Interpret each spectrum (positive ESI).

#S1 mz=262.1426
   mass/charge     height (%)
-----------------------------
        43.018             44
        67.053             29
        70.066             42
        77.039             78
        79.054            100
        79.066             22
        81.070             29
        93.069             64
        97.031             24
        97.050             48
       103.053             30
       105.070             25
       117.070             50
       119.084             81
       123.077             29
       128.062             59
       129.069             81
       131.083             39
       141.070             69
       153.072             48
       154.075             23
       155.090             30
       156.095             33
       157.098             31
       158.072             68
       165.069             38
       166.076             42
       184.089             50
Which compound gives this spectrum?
Best ion formula, uncertain: C15H20NO3+. (p = 0.85). It comes off at 4.3 min.
Assigned peaks: 184.089: C13H12O+• | 165.069: C13H9+ (C2H11NO3 lost) | 158.072: C11H10O+• | 141.070: C11H9+ | 128.062: C10H8+• | 117.070: C9H9+ | 105.070: C8H9+ | 93.069: C7H9+ | 81.070: C6H9+ | 79.054: C6H7+ | 77.039: C6H5+ | 43.018: C2H3O+

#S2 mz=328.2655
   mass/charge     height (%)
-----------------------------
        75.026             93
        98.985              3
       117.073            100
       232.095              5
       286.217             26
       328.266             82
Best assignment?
Ranked ion formulas (unconfirmed): C19H38NOS+ (66% of fragment height). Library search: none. It comes off at 4.5 min.

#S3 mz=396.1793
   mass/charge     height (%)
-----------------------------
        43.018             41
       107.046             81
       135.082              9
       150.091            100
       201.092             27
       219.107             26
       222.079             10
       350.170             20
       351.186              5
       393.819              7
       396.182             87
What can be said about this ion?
Ion formula C23H26NO5+; adduct and structure open. This ion alone may not settle the call. It comes off at 4.5 min.

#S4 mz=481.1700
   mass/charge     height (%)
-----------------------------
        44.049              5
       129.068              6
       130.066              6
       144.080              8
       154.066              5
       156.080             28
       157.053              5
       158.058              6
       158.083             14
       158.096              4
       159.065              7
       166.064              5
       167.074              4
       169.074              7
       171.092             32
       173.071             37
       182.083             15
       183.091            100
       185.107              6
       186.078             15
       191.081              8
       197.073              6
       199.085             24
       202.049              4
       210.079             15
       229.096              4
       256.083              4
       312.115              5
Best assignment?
Reads as calcium adduct ion (CaC14H36N3O10Cl+). (p = 0.55). It comes off at 4.5 min.

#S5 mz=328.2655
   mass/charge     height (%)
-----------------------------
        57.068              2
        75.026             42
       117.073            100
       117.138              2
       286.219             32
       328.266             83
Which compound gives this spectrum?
Precursor loses C3H6 to 286.219. Ranked ion formulas (unconfirmed): C19H38NOS+ (82% of fragment height). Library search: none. It comes off at 4.5 min.

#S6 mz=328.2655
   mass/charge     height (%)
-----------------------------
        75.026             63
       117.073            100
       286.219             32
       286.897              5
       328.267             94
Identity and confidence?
Precursor loses C3H6 to 286.219. Ranked ion formulas (unconfirmed): C19H38NOS+ (77% of fragment height). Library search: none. It comes off at 4.6 min.

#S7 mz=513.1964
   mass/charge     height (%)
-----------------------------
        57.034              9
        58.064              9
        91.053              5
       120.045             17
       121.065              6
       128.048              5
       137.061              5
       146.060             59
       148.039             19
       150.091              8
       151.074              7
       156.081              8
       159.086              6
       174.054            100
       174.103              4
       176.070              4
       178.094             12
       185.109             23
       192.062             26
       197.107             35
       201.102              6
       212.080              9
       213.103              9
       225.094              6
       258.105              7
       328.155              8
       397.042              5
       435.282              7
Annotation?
Low-mass fragments fit 156.081 C11H10N+, 150.091 C9H12NO+, 146.060 C9H8NO+, 121.065 C8H9O+. No confident formula. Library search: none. It comes off at 4.6 min.

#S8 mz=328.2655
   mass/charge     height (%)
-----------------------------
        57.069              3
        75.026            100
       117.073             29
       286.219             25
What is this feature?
Precursor loses C3H6 to 286.219. Ranked ion formulas (unconfirmed): C19H38NOS+ (87% of fragment height). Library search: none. It comes off at 4.6 min.

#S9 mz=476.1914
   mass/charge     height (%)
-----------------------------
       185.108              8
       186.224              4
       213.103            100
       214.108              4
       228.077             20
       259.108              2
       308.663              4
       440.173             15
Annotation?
C25H26N5O5+; most likely C25H25N5O5 as [M+H]+. No structure assigned. Likely class: Diazanaphthalenes. (p = 0.88). It comes off at 4.6 min.
Assigned peaks: 228.077: C12H10N3O2+ | 213.103: C13H13N2O+ | 185.108: C12H13N2+

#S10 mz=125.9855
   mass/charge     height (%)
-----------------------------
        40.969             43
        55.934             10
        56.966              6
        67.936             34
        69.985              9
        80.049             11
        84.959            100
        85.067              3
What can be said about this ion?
Reads as inorganic or metal-containing ion. (p = 0.80). It comes off at 4.7 min.

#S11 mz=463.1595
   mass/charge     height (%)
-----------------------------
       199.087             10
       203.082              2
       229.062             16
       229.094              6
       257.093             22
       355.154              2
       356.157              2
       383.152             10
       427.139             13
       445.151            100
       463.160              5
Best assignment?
C24H23N4O6+; most likely C24H22N4O6 as [M+H]+. No structure assigned. (p = 0.72). It comes off at 4.7 min.
Assigned peaks: 463.160: C24H23N4O6+ (precursor) | 445.151: C24H21N4O5+ (H2O lost) | 427.139: C24H19N4O4+ (2 H2O lost) | 199.087: C12H11N2O+

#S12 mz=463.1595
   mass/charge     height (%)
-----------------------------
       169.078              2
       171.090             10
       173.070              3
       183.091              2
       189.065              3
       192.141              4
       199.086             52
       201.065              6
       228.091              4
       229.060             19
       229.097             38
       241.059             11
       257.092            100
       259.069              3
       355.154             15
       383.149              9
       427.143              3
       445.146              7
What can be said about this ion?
C24H23N4O6+; most likely C24H22N4O6 as [M+H]+. No structure assigned. (p = 0.86). It comes off at 4.7 min.
Assigned peaks: 257.092: C14H13N2O3+ | 241.059: C10H11NO6+• | 229.097: C13H13N2O2+ | 229.060: C12H9N2O3+ | 201.065: C11H9N2O2+ | 199.086: C12H11N2O+
Ranked candidates for C24H22N4O6 [M+H]+: CC(=O)c1nc2ccccc2c(=O)n1C(CC1(O)c2ccccc2N2C(=O)C(C)NC21)C(=O)O (in silico): 0.11 | CC1NC2N(C1=O)c1ccccc1C21CC(n2c(C(O)CO)nc3ccccc3c2=O)C(=O)O1 (in silico): 0.06 | not listed: 0.83

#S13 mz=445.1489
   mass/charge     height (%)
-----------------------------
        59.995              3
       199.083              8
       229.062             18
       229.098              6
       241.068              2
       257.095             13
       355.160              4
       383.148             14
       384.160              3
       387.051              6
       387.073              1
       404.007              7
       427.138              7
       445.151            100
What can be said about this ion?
Ion formula C24H21N4O5+; adduct and structure open. It comes off at 4.7 min.

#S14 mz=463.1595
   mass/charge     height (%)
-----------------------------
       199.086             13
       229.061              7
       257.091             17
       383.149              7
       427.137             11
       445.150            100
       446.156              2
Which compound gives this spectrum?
C24H23N4O6+; most likely C24H22N4O6 as [M+H]+. No structure assigned. (p = 0.72). It comes off at 4.7 min.
Assigned peaks: 445.150: C24H21N4O5+ (H2O lost) | 257.091: C14H13N2O3+ | 229.061: C12H9N2O3+ | 199.086: C12H11N2O+

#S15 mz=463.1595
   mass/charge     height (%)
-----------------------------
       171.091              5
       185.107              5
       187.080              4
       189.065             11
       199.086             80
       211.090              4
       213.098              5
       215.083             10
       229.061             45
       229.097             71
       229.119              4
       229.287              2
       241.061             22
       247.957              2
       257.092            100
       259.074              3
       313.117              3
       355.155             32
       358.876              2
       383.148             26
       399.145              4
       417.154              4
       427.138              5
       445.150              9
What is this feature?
C24H23N4O6+; most likely C24H22N4O6 as [M+H]+. No structure assigned. (p = 0.85). It comes off at 4.7 min.
Assigned peaks: 445.150: C24H21N4O5+ (H2O lost) | 399.145: C23H19N4O3+ (CH2O2 + H2O lost) | 355.155: C22H19N4O+ | 257.092: C14H13N2O3+ | 241.061: C13H9N2O3+ | 229.097: C13H13N2O2+ | 229.061: C12H9N2O3+ | 213.098: C8H13N4O3+ | 199.086: C12H11N2O+ | 185.107: C12H13N2+ | 171.091: C11H11N2+
Ranked candidates for C24H22N4O6 [M+H]+: CC(=O)c1nc2ccccc2c(=O)n1C(CC1(O)c2ccccc2N2C(=O)C(C)NC21)C(=O)O (in silico): 0.11 | CC1NC2N(C1=O)c1ccccc1C21CC(n2c(C(O)CO)nc3ccccc3c2=O)C(=O)O1 (in silico): 0.06 | not listed: 0.83

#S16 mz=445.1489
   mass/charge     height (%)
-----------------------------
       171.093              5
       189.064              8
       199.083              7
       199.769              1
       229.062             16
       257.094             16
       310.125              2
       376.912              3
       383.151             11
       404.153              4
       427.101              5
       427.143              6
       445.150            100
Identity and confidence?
Best ion formula, uncertain: C24H21N4O5+. A better scan would help confirm this. It comes off at 4.7 min.

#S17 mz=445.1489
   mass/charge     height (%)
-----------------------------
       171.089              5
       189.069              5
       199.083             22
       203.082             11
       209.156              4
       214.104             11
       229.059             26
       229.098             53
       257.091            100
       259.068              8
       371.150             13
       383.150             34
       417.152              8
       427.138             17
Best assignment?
Ion formula C24H21N4O5+; adduct and structure open. It comes off at 4.7 min.

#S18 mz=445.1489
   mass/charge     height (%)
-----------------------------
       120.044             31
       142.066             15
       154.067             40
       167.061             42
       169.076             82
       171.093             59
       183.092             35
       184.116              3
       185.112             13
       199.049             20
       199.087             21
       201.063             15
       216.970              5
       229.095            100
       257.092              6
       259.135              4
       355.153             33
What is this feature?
C24H21N4O5+; most likely C24H20N4O5 as [M+H]+. No structure assigned. It comes off at 4.7 min.

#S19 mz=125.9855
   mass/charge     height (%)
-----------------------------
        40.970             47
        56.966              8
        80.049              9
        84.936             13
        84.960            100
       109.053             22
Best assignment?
Reads as inorganic or metal-containing ion. (p = 0.80). It comes off at 4.7 min.

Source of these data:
Sample origin: Penicillium atrosanguineum
Mass spectrometer: 6545 Q-TOF LC/MS
Preparation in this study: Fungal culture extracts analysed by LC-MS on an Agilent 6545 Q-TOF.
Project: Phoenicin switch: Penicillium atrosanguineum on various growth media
